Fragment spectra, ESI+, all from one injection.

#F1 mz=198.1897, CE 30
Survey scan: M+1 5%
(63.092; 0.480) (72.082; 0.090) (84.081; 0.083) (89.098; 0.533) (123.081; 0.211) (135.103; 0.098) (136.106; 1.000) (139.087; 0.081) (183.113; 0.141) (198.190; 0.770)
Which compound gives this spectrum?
No confident formula. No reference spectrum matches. RT 14.9 min.

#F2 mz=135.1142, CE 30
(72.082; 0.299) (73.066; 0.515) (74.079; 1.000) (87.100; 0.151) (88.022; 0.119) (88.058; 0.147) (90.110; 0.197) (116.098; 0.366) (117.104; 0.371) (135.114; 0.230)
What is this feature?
Mass differences fit H2O to 117.104. Fragments with one fitting formula: 73.066 C4H9O+, 72.082 C4H10N+. No confident formula. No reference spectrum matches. The spectrum may be mixed. RT 17.5 min.

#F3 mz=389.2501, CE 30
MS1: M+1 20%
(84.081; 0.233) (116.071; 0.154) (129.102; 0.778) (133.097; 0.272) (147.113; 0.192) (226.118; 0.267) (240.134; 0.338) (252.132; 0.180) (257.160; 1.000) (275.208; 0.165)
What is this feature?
Ion formula probably C16H33N6O5+. RT 14.9 min.
Fragment ions: 84.081 = C5H10N+; 116.071 = C5H10NO2+; 129.102 = C6H13N2O+; 133.097 = C5H13N2O2+; 147.113 = C6H15N2O2+; 226.118 = C10H16N3O3+; 240.134 = C11H18N3O3+; 257.160 = C11H21N4O3+; 275.208 = C12H27N4O3+
Chance of each structure for C16H32N6O5 [M+H]+: Lys-Lys-Asn, NCCCCC(N)C(=O)NC(CCCCN)C(=O)NC(CC(N)=O)C(=O)O, p=0.06; Lys-Asn-Lys, NCCCCC(N)C(=O)NC(CC(N)=O)C(=O)NC(CCCCN)C(=O)O, p=0.04; Asn-Lys-Lys, NCCCCC(NC(=O)C(CCCCN)NC(=O)C(N)CC(N)=O)C(=O)O, p=0.03; other, p=0.87

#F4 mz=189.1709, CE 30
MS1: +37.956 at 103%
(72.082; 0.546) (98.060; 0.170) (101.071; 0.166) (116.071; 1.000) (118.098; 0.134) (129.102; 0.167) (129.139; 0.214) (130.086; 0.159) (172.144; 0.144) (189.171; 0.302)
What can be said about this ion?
Ion formula probably C8H21N4O+. Class: Carboximidic acids and derivatives. RT 16.9 min.
Fragment ions: 72.082 = C4H10N+; 98.060 = C5H8NO+ (loss of C3H13N3); 101.071 = C4H9N2O+ (loss of C4H12N2); 118.098 = C4H12N3O+ (loss of C4H9N); 129.102 = C6H13N2O+ (loss of C2H8N2); 129.139 = C7H17N2+ (loss of CH4N2O); 172.144 = C8H18N3O+ (loss of NH3); 189.171 = C8H21N4O+ (precursor)

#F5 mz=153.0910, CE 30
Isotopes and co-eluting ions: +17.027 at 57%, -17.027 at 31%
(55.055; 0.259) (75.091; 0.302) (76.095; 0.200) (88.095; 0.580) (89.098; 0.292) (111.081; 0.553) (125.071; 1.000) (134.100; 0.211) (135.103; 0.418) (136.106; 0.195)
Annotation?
C9H13O2+; most likely C9H12O2 as [M+H]+. No structure assigned. Much of the strong signal is not assigned to this ion. RT 16.5 min.

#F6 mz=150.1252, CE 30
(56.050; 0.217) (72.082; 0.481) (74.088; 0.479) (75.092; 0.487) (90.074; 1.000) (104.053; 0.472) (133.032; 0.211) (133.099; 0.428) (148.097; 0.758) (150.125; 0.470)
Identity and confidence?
The ion is C8H17NNa+. Another ion of the same compound would help confirm this. Much of the strong signal is not assigned to this ion. The spectrum may be mixed. RT 19.0 min.

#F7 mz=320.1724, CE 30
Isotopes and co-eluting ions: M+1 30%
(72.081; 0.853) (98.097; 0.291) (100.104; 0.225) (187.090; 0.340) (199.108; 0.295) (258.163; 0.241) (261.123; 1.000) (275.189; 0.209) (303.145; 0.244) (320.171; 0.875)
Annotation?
Fragments with one fitting formula: 98.097 C6H12N+, 72.081 C4H10N+. Ranked ion formulas (unconfirmed): C14H27ClN3O3+, score 0.08. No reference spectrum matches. RT 15.0 min.

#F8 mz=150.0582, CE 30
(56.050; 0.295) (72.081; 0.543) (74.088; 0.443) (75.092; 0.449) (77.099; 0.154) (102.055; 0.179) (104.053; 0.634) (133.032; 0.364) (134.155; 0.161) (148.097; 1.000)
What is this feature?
The ion is C5H12NO2S+. The spectrum may be mixed. RT 17.5 min.

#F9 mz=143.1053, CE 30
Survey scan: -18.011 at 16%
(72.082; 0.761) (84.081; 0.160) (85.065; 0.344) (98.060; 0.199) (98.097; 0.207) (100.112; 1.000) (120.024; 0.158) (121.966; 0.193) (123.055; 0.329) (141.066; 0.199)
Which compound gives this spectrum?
Fragments with one fitting formula: 98.097 C6H12N+, 98.060 C5H8NO+, 85.065 C5H9O+, 84.081 C5H10N+, 72.082 C4H10N+. No confident formula. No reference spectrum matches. RT 15.0 min.

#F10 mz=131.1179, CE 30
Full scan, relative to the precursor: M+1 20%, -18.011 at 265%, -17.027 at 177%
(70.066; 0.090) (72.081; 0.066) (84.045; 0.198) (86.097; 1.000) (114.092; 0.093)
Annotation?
Mass differences fit CH3NO to 86.097. Fragments with one fitting formula: 114.092 C6H12NO+, 86.097 C5H12N+, 72.081 C4H10N+, 70.066 C4H8N+. No confident formula. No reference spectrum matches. RT 17.6 min.

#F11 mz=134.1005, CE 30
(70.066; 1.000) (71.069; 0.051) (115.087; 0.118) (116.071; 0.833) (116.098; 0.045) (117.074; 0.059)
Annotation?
[M+H]+ of C5H12N2O2, probably Ornithine, NCCCC(N)C(=O)O. Class: Carboxylic acids and derivatives. What was isolated is the M+1 isotope of that ion. The spectrum may be mixed. RT 15.0 min.

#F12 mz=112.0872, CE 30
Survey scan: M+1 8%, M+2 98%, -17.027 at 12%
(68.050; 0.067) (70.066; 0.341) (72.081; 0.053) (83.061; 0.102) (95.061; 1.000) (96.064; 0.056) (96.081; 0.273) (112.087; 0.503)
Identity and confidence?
[M+H]+ of C5H9N3, probably Histamine, NCCc1c[nH]cn1. RT 15.6 min.
Fragment ions: 68.050 = C4H6N+ (loss of CH4N2); 70.066 = C4H8N+ (loss of CH2N2); 72.081 = C4H10N+ (loss of CN2); 83.061 = C4H7N2+ (loss of CH3N); 95.061 = C5H7N2+ (loss of NH3); 112.087 = C5H10N3+ (precursor)
Chance of each structure for C5H9N3 [M+H]+: Histamine, NCCc1c[nH]cn1, p=0.79; other, p=0.21

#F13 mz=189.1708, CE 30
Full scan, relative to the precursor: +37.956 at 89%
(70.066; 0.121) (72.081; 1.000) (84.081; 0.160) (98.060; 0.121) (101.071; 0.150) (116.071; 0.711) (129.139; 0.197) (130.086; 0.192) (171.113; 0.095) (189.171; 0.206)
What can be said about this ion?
[M+H]+ of C8H20N4O; a weak lead is 3-(4-aminobutylamino)propylurea, NCCCCNCCCNC(N)=O or something close to it. Class: Carboximidic acids and derivatives. RT 16.4 min.
Fragment ions: 70.066 = C4H8N+; 72.081 = C4H10N+; 84.081 = C5H10N+; 98.060 = C5H8NO+ (loss of C3H13N3); 101.071 = C4H9N2O+ (loss of C4H12N2); 129.139 = C7H17N2+ (loss of CH4N2O); 189.171 = C8H21N4O+ (precursor)
Chance of each structure for C8H20N4O [M+H]+: 3-(4-aminobutylamino)propylurea, NCCCCNCCCNC(N)=O, p=0.10; 4-(3-aminopropylamino)butylurea, NCCCNCCCCNC(N)=O (in silico), p=0.03; other, p=0.87

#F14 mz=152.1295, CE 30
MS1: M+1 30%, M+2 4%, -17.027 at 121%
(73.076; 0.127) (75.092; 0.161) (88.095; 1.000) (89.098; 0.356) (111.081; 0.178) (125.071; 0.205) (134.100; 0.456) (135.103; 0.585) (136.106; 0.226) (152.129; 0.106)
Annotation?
Mass differences fit NH3 to 135.103. Fragments with one fitting formula: 75.092 C3H11N2+, 73.076 C3H9N2+. No confident formula. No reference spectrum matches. RT 16.3 min.

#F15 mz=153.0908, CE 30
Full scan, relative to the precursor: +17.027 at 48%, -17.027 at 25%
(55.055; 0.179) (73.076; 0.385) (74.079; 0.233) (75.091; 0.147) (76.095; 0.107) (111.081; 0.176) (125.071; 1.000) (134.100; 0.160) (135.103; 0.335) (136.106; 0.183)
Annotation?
C9H13O2+; most likely C9H12O2 as [M+H]+. No structure assigned. Much of the strong signal is not assigned to this ion. RT 16.1 min.

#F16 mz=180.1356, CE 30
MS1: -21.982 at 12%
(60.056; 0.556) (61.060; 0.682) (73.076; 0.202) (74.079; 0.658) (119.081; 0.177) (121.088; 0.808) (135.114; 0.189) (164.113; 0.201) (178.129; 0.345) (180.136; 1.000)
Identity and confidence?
Mass differences fit CH3NO to 135.114. Fragments with one fitting formula: 119.081 C4H11N2O2+, 73.076 C3H9N2+. No confident formula. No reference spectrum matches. RT 17.1 min.

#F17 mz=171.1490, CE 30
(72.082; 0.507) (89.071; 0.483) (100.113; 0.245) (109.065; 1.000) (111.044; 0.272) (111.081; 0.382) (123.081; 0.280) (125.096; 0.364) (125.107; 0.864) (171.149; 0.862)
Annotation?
Ion formula probably C9H19N2O+. The spectrum may be mixed. RT 18.4 min.
Fragment ions: 72.082 = C4H10N+ (loss of C5H9NO); 89.071 = C3H9N2O+ (loss of C6H10); 100.113 = C6H14N+ (loss of C3H5NO); 111.081 = C7H11O+ (loss of C2H8N2); 125.096 = C8H13O+ (loss of CH6N2); 125.107 = C7H13N2+ (loss of C2H6O); 171.149 = C9H19N2O+ (precursor)

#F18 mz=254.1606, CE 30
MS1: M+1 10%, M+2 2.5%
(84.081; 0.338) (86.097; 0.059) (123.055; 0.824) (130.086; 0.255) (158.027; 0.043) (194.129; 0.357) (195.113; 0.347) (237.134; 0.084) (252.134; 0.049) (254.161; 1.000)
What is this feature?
C11H20N5O2+; most likely C11H19N5O2 as [M+H]+. No structure assigned. Class: Carboxylic acids and derivatives. RT 16.1 min.
Fragment ions: 84.081 = C5H10N+; 86.097 = C5H12N+; 123.055 = C6H7N2O+; 130.086 = C6H12NO2+; 194.129 = C10H16N3O+ (loss of CH4N2O); 195.113 = C10H15N2O2+ (loss of CH5N3); 237.134 = C11H17N4O2+ (loss of NH3); 254.161 = C11H20N5O2+ (precursor)

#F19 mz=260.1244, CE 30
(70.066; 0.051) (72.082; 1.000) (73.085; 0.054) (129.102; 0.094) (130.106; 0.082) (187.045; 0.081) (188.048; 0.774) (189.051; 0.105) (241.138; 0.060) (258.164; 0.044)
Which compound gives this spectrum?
Fragments with one fitting formula: 72.082 C4H10N+, 70.066 C4H8N+. No confident formula. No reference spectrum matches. RT 14.9 min.

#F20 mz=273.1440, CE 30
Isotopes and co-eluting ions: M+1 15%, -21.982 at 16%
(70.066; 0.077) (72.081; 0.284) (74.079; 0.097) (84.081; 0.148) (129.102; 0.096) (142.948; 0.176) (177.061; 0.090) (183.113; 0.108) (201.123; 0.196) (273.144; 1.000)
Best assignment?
Mass differences fit C8H13NO5 to 70.066. Fragments with one fitting formula: 129.102 C6H13N2O+, 84.081 C5H10N+, 72.081 C4H10N+, 70.066 C4H8N+. No confident formula. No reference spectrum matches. RT 15.0 min.

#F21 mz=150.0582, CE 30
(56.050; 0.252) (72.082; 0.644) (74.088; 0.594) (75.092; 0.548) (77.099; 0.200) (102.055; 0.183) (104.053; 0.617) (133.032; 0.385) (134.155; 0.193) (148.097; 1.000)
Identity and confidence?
The ion is C5H12NO2S+. The spectrum may be mixed. RT 18.2 min.

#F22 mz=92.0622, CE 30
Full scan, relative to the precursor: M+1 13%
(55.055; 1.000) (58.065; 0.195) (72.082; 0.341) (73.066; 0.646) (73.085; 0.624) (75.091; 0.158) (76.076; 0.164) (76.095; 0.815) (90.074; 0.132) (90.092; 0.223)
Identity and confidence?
Fragments with one fitting formula: 55.055 C4H7+. No confident formula. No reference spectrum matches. RT 14.9 min.

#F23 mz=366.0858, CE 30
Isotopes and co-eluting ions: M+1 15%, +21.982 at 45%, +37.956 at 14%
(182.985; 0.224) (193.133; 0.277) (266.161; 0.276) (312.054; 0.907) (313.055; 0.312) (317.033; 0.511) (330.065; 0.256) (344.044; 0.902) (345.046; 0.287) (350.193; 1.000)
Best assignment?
Mass differences fit 2 H2O to 330.065, 3 H2O to 312.054. No confident formula. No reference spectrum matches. RT 16.3 min.

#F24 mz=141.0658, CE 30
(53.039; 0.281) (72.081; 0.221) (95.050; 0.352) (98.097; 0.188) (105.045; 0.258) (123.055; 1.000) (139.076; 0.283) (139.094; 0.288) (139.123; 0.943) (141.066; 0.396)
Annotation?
C6H9N2O2+; most likely C6H8N2O2 as [M+H]+. No structure assigned. The spectrum may be mixed. RT 16.5 min.

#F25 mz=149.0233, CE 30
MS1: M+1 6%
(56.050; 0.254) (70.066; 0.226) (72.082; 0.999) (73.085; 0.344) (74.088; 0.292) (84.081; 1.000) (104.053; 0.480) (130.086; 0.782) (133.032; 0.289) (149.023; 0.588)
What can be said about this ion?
Fragments with one fitting formula: 70.066 C4H8N+. No confident formula. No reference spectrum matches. RT 16.7 min.

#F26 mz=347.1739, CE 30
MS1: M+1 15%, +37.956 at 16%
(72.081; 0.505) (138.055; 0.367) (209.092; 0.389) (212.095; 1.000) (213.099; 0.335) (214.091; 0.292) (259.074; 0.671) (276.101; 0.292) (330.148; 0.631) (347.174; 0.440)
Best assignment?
Mass differences fit NH3 to 330.148. Ranked ion formulas (unconfirmed): C14H27N4O4S+, score 0.54. Top candidate: [M+H]+ of C14H26N4O4S. If C14H27N4O4S+: assigned ions: 330.148 C14H24N3O4S+, 276.101 C10H18N3O4S+, 259.074 C10H15N2O4S+, 214.091 C10H16NO2S+, 212.095 C7H18NO4S+, 209.092 C10H13N2O3+, 138.055 C7H8NO2+, 72.081 C4H10N+. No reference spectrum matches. RT 15.1 min.

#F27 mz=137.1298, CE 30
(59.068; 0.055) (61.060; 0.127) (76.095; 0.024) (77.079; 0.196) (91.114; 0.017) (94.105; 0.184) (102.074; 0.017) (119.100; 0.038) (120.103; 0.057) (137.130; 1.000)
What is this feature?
Mass differences fit NH3 to 120.103. No confident formula. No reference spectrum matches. RT 16.6 min.

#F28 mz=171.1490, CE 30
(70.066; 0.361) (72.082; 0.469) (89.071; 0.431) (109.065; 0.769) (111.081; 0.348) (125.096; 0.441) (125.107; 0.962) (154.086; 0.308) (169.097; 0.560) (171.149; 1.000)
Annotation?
Ion formula probably C9H19N2O+. The spectrum may be mixed. RT 16.2 min.
Fragment ions: 70.066 = C4H8N+; 72.082 = C4H10N+ (loss of C5H9NO); 89.071 = C3H9N2O+ (loss of C6H10); 111.081 = C7H11O+ (loss of C2H8N2); 125.096 = C8H13O+ (loss of CH6N2); 125.107 = C7H13N2+ (loss of C2H6O); 171.149 = C9H19N2O+ (precursor)

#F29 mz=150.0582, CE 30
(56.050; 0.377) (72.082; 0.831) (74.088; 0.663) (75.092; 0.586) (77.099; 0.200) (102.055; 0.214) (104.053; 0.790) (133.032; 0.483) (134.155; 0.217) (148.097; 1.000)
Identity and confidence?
The ion is C5H12NO2S+. The spectrum may be mixed. RT 15.6 min.

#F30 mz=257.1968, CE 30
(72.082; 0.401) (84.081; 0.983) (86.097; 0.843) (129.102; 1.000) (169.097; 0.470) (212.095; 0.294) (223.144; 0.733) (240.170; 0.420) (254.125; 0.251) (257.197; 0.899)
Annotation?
Ion formula probably C12H25N4O2+. Class: Carboxylic acids and derivatives. The spectrum may be mixed. RT 15.8 min.
Fragment ions: 72.082 = C4H10N+; 84.081 = C5H10N+; 86.097 = C5H12N+; 129.102 = C6H13N2O+; 169.097 = C8H13N2O2+ (loss of C4H12N2); 240.170 = C12H22N3O2+ (loss of NH3); 257.197 = C12H25N4O2+ (precursor)

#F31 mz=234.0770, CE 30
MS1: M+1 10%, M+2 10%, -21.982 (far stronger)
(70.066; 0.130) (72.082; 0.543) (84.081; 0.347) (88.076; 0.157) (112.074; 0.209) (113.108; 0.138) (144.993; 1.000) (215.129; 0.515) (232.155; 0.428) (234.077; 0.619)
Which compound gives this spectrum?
Ion formula probably C7H17NNaO4S+. RT 15.0 min.
Fragment ions: 70.066 = C4H8N+; 72.082 = C4H10N+; 84.081 = C5H10N+; 88.076 = C4H10NO+; 112.074 = C4H11NNaO+; 144.993 = C3H6NaO3S+ (loss of C4H11NO); 234.077 = C7H17NNaO4S+ (precursor)
Chance of each structure for C7H17NO4S [M+Na]+: C[N+](C)(CCO)CCCS(=O)(=O)[O-], p=0.38; other, p=0.62

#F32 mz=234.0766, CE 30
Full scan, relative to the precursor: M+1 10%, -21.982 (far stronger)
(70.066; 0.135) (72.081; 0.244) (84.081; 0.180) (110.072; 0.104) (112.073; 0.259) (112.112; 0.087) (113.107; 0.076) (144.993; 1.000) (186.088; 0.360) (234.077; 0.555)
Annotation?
Ion formula probably C7H17NNaO4S+. Another ion of the same compound would help confirm this. RT 16.0 min.
Fragment ions: 70.066 = C4H8N+; 72.081 = C4H10N+; 84.081 = C5H10N+; 112.073 = C4H11NNaO+; 112.112 = C7H14N+; 144.993 = C3H6NaO3S+ (loss of C4H11NO); 234.077 = C7H17NNaO4S+ (precursor)

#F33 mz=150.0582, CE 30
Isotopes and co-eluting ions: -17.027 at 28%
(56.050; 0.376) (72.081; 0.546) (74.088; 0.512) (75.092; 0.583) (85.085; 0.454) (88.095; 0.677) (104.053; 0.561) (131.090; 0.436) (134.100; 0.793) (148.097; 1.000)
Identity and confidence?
The ion is C5H12NO2S+. Much of the strong signal is not assigned to this ion. RT 16.5 min.

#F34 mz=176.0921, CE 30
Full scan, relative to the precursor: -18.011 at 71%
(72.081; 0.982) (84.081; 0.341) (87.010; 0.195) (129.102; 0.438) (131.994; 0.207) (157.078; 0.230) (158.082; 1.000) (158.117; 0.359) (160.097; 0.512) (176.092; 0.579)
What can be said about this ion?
C7H14NO4+; most likely C7H13NO4 as [M+H]+. No structure assigned. RT 15.6 min.

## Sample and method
Organism or sample type: Mus musculus gut microbiota
Acquired on: Thermo Q Exactive Orbitrap
Study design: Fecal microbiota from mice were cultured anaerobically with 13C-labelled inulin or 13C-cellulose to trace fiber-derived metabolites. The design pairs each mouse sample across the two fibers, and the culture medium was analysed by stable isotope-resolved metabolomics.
Dose: 4 g/L
Treatment: 13C-inulin
Method: HILIC positive mode
Time: 24 h
Material: culture medium of fecal microbiota
Title: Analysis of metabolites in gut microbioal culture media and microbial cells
